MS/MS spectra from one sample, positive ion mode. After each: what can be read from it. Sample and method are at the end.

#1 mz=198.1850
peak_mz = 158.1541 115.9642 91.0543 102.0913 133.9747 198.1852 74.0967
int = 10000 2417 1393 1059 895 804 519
ion = [C9H20NO+] - [C7H7+] [C5H12NO+] - [precursor] [C4H12N+]
Call: Best ion formula, uncertain: C12H24NO+. Retention 2.3 min.

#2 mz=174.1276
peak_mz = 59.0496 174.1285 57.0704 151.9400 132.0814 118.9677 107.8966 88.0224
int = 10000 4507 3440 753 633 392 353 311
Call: Best ion formula, uncertain: C12H16N+. Some main peaks are unassigned, so the spectrum may be mixed. Retention 2.3 min.

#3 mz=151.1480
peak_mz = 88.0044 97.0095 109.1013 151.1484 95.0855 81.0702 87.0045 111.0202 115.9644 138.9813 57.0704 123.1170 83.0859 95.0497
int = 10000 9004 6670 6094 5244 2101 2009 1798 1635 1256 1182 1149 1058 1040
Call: Best ion formula, uncertain: C11H19+. This scan alone may not settle the call. Retention 2.3 min.

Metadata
Mass spectrometer: Q Exactive
Run type: blank
Project: ONR Primary - Rat - fecal
Keywords: ONR, Stool, metabolomics, sleep, GNPS
